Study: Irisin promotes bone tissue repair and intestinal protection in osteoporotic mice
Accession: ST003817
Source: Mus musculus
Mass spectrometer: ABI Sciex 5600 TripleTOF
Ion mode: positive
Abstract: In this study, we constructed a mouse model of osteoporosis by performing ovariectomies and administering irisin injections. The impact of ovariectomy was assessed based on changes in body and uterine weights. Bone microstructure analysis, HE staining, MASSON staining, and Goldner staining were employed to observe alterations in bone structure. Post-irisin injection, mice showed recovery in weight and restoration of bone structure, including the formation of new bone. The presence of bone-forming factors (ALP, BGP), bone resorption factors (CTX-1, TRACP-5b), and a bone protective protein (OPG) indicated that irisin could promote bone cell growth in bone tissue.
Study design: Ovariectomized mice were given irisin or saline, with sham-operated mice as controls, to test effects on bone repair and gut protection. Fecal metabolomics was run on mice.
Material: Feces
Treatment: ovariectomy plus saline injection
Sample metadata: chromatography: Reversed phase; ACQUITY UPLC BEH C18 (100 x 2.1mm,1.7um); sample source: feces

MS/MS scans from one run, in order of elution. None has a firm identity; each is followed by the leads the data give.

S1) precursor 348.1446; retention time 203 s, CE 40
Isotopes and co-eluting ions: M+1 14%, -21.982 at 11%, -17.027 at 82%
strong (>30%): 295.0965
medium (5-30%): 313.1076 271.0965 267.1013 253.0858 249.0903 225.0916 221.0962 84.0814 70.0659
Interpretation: [M+NH4]+ of C18H18O6; best candidate, uncertain: O=C(O)CCc1ccc(O)c(-c2cc(CCC(=O)O)ccc2O)c1.
Structure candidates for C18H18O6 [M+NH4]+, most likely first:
- O=C(O)CCc1ccc(O)c(-c2cc(CCC(=O)O)ccc2O)c1 (0.64)
- O=C(O)CCc1ccc(Oc2cc(CCC(=O)O)ccc2O)cc1 (0.05)
- not listed (0.31)
Peak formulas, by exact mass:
- 221.0962 C16H13O+ (C2H9NO5 lost)
- 225.0916 C15H13O2+ (C3H9NO4 lost)
- 253.0858 C16H13O3+ (C2H9NO3 lost)
- 267.1013 C17H15O3+ (CH7NO3 lost)
- 271.0965 C16H15O4+ (C2H7NO2 lost)
- 295.0965 C18H15O4+ (2 H2O + NH3 lost)
- 313.1076 C18H17O5+ (H2O + NH3 lost)

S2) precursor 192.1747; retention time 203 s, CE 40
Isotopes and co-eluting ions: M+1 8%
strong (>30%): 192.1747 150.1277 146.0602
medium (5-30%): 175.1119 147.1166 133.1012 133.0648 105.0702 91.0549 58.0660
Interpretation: Best ion formula, uncertain: C13H22N+. The call may need more than this one scan.
Peak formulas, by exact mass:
- 58.0660 C3H8N+ (C10H14 lost)
- 91.0549 C7H7+ (C6H15N lost)
- 105.0702 C8H9+ (C5H13N lost)
- 133.1012 C10H13+ (C3H9N lost)
- 147.1166 C11H15+ (C2H7N lost)
- 150.1277 C10H16N+ (C3H6 lost)
- 192.1747 C13H22N+ precursor

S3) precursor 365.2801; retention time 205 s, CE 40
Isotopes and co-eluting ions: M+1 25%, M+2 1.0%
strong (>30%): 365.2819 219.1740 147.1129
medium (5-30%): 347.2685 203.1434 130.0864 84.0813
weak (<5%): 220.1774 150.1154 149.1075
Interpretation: C21H37N2O3+; most likely C21H36N2O3 as [M+H]+. No structure assigned.

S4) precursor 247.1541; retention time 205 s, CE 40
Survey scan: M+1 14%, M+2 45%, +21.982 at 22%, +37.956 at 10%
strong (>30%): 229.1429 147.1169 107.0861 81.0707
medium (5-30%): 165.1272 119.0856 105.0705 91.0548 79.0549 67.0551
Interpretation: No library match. No formula scored well. Low-mass fragments fit 105.0705 C8H9+, 91.0548 C7H7+, 81.0707 C6H9+, 79.0549 C6H7+, 67.0551 C5H7+. Possible markers: 91.0548 (benzyl or tropylium).

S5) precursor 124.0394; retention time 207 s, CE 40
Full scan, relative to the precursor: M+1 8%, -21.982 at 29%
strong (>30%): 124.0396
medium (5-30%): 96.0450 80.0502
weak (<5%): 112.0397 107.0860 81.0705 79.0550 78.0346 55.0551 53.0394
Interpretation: [M+H]+ of C6H5NO2; best candidate, uncertain: nicotinic acid, O=C(O)c1cccnc1. Class: Pyridines and derivatives.
Structure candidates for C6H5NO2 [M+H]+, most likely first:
- nicotinic acid, O=C(O)c1cccnc1 (0.57)
- Isonicotinic acid, O=C(O)c1ccncc1 (0.07)
- 1,4-dihydrofuro[3,4-b]pyrrol-6-one, O=C1OCc2cc[nH]c21 (0.03)
- not listed (0.33)
Peak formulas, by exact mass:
- 53.0394 C4H5+ (C2HNO2 lost)
- 78.0346 C5H4N+ (CH2O2 lost)
- 80.0502 C5H6N+ (CO2 lost)
- 96.0450 C5H6NO+ (CO lost)
- 124.0396 C6H6NO2+ precursor

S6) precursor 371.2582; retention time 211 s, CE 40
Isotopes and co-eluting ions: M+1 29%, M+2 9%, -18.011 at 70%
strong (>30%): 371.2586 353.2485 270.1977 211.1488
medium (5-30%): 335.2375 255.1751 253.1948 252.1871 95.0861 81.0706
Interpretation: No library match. No formula scored well. Neutral losses: H2O to 353.2485, 2 H2O to 335.2375. Low-mass fragments fit 95.0861 C7H11+, 81.0706 C6H9+.

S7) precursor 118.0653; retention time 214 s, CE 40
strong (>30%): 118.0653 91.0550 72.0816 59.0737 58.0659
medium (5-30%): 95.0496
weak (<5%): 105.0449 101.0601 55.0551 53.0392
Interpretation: The ion is C8H8N+. The spectrum may be mixed.

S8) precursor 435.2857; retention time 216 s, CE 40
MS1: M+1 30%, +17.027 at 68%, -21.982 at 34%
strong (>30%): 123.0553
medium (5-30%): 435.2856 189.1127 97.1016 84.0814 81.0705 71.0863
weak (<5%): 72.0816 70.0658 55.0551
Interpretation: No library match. No formula scored well. Low-mass fragments fit 97.1016 C7H13+, 84.0814 C5H10N+, 81.0705 C6H9+, 71.0863 C5H11+.

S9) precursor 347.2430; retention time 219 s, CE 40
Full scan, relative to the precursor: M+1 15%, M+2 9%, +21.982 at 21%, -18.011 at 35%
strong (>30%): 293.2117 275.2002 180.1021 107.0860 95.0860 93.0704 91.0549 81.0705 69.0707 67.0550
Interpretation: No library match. No formula scored well. Neutral losses: 3 H2O to 293.2117. Low-mass fragments fit 107.0860 C8H11+, 95.0860 C7H11+, 93.0704 C7H9+, 91.0549 C7H7+, 81.0705 C6H9+, 69.0707 C5H9+, 67.0550 C5H7+. Possible markers: 91.0549 (benzyl or tropylium).

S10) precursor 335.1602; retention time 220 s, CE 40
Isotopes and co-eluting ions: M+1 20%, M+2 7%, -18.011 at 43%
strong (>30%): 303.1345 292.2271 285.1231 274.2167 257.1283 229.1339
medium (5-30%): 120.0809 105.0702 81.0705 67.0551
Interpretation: Best ion formula, uncertain: C17H23N2O5+.
Structure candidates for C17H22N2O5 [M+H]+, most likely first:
- COC(=O)C1CCOC1C1CCN(c2cccc(C(=O)O)n2)CC1 (0.20)
- not listed (0.80)
Peak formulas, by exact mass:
- 67.0551 C5H7+
- 81.0705 C6H9+
- 105.0702 C8H9+
- 120.0809 C8H10N+
- 229.1339 C14H17N2O+ (C3H6O4 lost)
- 257.1283 C15H17N2O2+ (C2H6O3 lost)
- 285.1231 C16H17N2O3+ (CH6O2 lost)
- 303.1345 C16H19N2O4+ (CH4O lost)

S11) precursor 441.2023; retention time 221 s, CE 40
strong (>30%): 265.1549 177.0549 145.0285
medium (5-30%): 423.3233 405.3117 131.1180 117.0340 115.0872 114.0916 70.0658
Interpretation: [M+H]+ of C24H28N2O6, probably Diferuloyl putrescine, COc1cc(C=CC(=O)NCCCCNC(=O)C=Cc2ccc(O)c(OC)c2)ccc1O. Class: Cinnamic acids and derivatives. The spectrum may be mixed.
Structure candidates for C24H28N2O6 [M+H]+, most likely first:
- Diferuloyl putrescine, COc1cc(C=CC(=O)NCCCCNC(=O)C=Cc2ccc(O)c(OC)c2)ccc1O (0.80)
- not listed (0.20)
Peak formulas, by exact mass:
- 70.0658 C4H8N+
- 114.0916 C6H12NO+
- 115.0872 C5H11N2O+
- 117.0340 C8H5O+
- 131.1180 C6H15N2O+
- 145.0285 C9H5O2+
- 177.0549 C10H9O3+ feruloyl acylium
- 265.1549 C14H21N2O3+ (*NCCCCNC(=O)C=Cc1ccc(O)c(OC)c1)

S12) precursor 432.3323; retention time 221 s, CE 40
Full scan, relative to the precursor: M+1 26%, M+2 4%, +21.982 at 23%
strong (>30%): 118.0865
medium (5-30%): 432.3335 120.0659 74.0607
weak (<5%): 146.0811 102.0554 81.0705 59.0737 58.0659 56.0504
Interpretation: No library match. Tentative formulas, best first: C23H46NO6+ (96% of fragment height). Under C23H46NO6+: assigned ions: 120.0659 C4H10NO3+, 118.0865 C5H12NO2+, 74.0607 C3H8NO+, 58.0659 C3H8N+.

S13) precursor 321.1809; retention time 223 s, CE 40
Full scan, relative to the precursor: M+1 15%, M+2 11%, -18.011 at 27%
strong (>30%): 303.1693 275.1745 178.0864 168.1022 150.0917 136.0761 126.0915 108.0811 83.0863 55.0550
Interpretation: C17H25N2O4+; most likely C17H24N2O4 as [M+H]+. No structure assigned. This scan alone may not settle the call.
Peak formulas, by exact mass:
- 55.0550 C4H7+
- 83.0863 C6H11+
- 108.0811 C7H10N+
- 126.0915 C7H12NO+ (C10H13NO3 lost)
- 136.0761 C8H10NO+ (C9H15NO3 lost)
- 150.0917 C9H12NO+ (C8H13NO3 lost)
- 168.1022 C9H14NO2+ (C8H11NO2 lost)
- 178.0864 C10H12NO2+ (C7H13NO2 lost)

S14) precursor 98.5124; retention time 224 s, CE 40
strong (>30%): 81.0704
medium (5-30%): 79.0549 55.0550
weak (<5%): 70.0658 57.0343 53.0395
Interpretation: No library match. No formula scored well. The spectrum may be mixed.

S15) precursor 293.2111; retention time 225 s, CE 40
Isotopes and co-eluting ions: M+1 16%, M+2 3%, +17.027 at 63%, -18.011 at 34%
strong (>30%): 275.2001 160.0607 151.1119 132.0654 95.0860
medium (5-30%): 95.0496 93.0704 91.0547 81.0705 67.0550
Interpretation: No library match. No formula scored well. Low-mass fragments fit 95.0860 C7H11+, 95.0496 C6H7O+, 93.0704 C7H9+, 91.0547 C7H7+, 81.0705 C6H9+, 67.0550 C5H7+. Possible markers: 91.0547 (benzyl or tropylium).

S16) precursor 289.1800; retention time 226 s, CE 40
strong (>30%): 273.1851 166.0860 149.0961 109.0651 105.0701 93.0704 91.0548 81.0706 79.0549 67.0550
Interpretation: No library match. No formula scored well. Low-mass fragments fit 105.0701 C8H9+, 93.0704 C7H9+, 91.0548 C7H7+, 81.0706 C6H9+, 79.0549 C6H7+, 67.0550 C5H7+. Possible markers: 91.0548 (benzyl or tropylium). The spectrum may be mixed.

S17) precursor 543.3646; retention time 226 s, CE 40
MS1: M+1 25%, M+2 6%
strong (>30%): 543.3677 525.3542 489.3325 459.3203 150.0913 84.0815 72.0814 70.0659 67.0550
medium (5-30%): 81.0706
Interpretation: Best ion formula, uncertain: C28H51N2O8+.
Peak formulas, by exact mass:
- 67.0550 C5H7+
- 70.0659 C4H8N+
- 72.0814 C4H10N+
- 81.0706 C6H9+
- 84.0815 C5H10N+
- 150.0913 C9H12NO+
- 489.3325 C28H45N2O5+ (3 H2O lost)
- 525.3542 C28H49N2O7+ (H2O lost)
- 543.3677 C28H51N2O8+ precursor

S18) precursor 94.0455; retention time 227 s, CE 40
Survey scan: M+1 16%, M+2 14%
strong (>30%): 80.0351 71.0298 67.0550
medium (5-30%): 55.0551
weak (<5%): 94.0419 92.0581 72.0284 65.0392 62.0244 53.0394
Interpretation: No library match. No formula scored well.

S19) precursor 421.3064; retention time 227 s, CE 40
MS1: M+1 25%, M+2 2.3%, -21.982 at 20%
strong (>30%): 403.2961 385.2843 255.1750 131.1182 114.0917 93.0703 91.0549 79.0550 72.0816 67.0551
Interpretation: Best ion formula, uncertain: C24H41N2O4+. The call may need more than this one scan.
Peak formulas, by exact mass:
- 67.0551 C5H7+
- 72.0816 C4H10N+
- 79.0550 C6H7+
- 91.0549 C7H7+
- 93.0703 C7H9+
- 114.0917 C6H12NO+
- 131.1182 C6H15N2O+
- 403.2961 C24H39N2O3+ (H2O lost)

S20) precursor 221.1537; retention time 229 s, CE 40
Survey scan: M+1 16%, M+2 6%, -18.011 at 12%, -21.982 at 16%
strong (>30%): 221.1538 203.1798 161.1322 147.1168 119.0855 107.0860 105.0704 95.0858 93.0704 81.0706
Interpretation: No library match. No formula scored well. Neutral losses: C2H4O2 to 161.1322. Low-mass fragments fit 147.1168 C11H15+, 119.0855 C9H11+, 107.0860 C8H11+, 105.0704 C8H9+, 95.0858 C7H11+, 93.0704 C7H9+, 81.0706 C6H9+.

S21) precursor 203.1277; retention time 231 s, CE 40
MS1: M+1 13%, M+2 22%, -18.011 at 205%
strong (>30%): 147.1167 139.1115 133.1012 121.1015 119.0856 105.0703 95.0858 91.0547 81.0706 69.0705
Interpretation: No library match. No formula scored well. Neutral losses: CH2O2 + H2O to 139.1115. Low-mass fragments fit 95.0858 C7H11+, 81.0706 C6H9+, 69.0705 C5H9+.

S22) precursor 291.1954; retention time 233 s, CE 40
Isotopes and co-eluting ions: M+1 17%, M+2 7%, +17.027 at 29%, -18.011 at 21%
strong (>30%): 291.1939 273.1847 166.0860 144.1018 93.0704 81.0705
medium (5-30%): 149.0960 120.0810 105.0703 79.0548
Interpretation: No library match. No formula scored well. Neutral losses: H2O to 273.1847. Low-mass fragments fit 105.0703 C8H9+, 93.0704 C7H9+, 81.0705 C6H9+, 79.0548 C6H7+.

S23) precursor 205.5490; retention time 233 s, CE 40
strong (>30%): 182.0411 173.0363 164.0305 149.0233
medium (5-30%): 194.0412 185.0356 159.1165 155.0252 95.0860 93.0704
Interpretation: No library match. No formula scored well. The spectrum may be mixed.

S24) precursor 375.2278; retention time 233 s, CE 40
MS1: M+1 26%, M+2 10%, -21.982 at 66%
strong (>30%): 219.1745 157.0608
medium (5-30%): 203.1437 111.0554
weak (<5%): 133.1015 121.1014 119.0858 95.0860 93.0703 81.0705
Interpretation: Best ion formula, uncertain: C24H32NaO2+. This ion alone may not settle the call.
Peak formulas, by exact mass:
- 203.1437 C14H19O+ (C10H13NaO lost)
- 219.1745 C15H23O+ (C9H9NaO lost)

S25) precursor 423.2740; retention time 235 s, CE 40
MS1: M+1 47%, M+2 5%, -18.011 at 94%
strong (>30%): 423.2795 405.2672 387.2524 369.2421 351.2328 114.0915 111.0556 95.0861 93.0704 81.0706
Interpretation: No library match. No formula scored well. Neutral losses: 3 H2O to 369.2421. Low-mass fragments fit 111.0556 C5H7N2O+, 95.0861 C7H11+, 93.0704 C7H9+, 81.0706 C6H9+.

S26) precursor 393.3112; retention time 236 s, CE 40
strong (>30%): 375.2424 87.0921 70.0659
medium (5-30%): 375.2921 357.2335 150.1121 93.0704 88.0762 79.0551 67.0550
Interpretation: Best ion formula, uncertain: C23H41N2O3+. The spectrum may be mixed.
Peak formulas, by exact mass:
- 67.0550 C5H7+
- 70.0659 C4H8N+
- 79.0551 C6H7+
- 87.0921 C4H11N2+
- 88.0762 C4H10NO+
- 93.0704 C7H9+
- 150.1121 C6H16NO3+

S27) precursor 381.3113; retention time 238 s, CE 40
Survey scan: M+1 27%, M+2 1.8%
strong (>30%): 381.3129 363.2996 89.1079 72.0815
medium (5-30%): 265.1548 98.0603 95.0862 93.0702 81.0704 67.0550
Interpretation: C22H41N2O3+; most likely C22H40N2O3 as [M+H]+. No structure assigned.
Structure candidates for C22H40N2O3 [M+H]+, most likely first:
- CCCCCC(O)C=CC1CCC(=O)C1CCCCC(=O)NCCCCN (in silico) (0.11)
- not listed (0.89)
Peak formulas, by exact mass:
- 67.0550 C5H7+
- 72.0815 C4H10N+
- 81.0704 C6H9+
- 89.1079 C4H13N2+
- 93.0702 C7H9+
- 95.0862 C7H11+
- 98.0603 C5H8NO+
- 381.3129 C22H41N2O3+ precursor

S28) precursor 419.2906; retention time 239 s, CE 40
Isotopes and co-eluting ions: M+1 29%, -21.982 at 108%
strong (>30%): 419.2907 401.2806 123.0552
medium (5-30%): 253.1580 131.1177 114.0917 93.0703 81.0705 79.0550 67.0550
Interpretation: Best ion formula, uncertain: C22H40N2NaO4+. This ion alone may not settle the call.
Peak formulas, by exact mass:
- 67.0550 C5H7+
- 79.0550 C6H7+
- 81.0705 C6H9+
- 93.0703 C7H9+
- 114.0917 C6H12NO+
- 123.0552 C6H7N2O+
- 131.1177 C6H15N2O+
- 401.2806 C22H38N2NaO3+ (H2O lost)
- 419.2907 C22H40N2NaO4+ precursor

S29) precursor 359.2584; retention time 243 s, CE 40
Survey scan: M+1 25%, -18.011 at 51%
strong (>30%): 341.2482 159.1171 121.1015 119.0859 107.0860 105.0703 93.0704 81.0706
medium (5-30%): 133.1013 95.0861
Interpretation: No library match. No formula scored well. Neutral losses: H2O to 341.2482. Low-mass fragments fit 159.1171 C12H15+, 133.1013 C10H13+, 121.1015 C9H13+, 119.0859 C9H11+, 107.0860 C8H11+, 105.0703 C8H9+, 95.0861 C7H11+, 93.0704 C7H9+, 81.0706 C6H9+.

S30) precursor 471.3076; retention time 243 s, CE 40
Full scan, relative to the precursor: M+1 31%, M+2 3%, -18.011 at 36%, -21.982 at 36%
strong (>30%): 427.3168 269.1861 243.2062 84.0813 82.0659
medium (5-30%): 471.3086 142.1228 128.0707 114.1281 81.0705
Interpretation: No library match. No formula scored well. Low-mass fragments fit 114.1281 C7H16N+, 84.0813 C5H10N+, 82.0659 C5H8N+, 81.0705 C6H9+. Possible markers: 84.0813 (lysine or pipecolate immonium).

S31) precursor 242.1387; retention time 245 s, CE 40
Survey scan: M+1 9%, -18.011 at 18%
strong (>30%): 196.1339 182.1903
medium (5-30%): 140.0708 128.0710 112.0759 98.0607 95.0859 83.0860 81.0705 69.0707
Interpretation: C12H20NO4+; most likely C12H19NO4 as [M+H]+. No structure assigned. Class: Carboxylic acids and derivatives.
Structure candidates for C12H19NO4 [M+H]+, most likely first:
- 2-(3-ethyl-4-hydroxy-5-oxo-2H-pyrrol-1-yl)hexanoic acid, CCCCC(C(=O)O)N1CC(CC)=C(O)C1=O (0.05)
- 4-methyl-2-(4-methyl-2,6-dioxopiperidin-1-yl)pentanoic acid, CC(C)CC(C(=O)O)N1C(=O)CC(C)CC1=O (0.05)
- 2-(2,7-dioxoazepan-1-yl)-3-methylpentanoic acid, CCC(C)C(C(=O)O)N1C(=O)CCCCC1=O (0.04)
- CC(=O)C1CCC(=O)N1C(CC(C)C)C(=O)O (in silico) (0.04)
- not listed (0.82)
Peak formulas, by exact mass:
- 69.0707 C5H9+ (C7H11NO4 lost)
- 81.0705 C6H9+ (C6H11NO4 lost)
- 83.0860 C6H11+ (C6H9NO4 lost)
- 95.0859 C7H11+ (C5H9NO4 lost)
- 98.0607 C5H8NO+ (C7H12O3 lost)
- 112.0759 C6H10NO+ (C6H10O3 lost)
- 128.0710 C6H10NO2+ (C6H10O2 lost)
- 140.0708 C7H10NO2+ (C5H10O2 lost)
- 196.1339 C11H18NO2+ (CH2O2 lost)

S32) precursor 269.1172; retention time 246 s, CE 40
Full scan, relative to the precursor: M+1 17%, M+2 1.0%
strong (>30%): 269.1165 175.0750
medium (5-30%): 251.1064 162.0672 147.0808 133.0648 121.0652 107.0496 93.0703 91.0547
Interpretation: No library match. No formula scored well. Neutral losses: H2O to 251.1064. Low-mass fragments fit 121.0652 C8H9O+, 107.0496 C7H7O+, 93.0703 C7H9+, 91.0547 C7H7+.

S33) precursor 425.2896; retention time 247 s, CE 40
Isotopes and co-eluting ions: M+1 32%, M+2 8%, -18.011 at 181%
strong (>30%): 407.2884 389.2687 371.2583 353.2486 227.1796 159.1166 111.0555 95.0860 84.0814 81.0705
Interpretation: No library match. No formula scored well. Neutral losses: 2 H2O to 389.2687, 3 H2O to 371.2583. Low-mass fragments fit 111.0555 C5H7N2O+, 95.0860 C7H11+, 84.0814 C5H10N+, 81.0705 C6H9+. Possible markers: 84.0814 (lysine or pipecolate immonium).

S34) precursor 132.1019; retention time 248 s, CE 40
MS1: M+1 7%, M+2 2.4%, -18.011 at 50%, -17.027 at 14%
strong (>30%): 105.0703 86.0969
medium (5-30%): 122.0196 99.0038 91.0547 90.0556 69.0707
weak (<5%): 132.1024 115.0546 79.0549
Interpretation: C6H14NO2+; most likely C6H13NO2 as [M+H]+. No structure assigned. Much of the strong signal is not assigned to this ion.
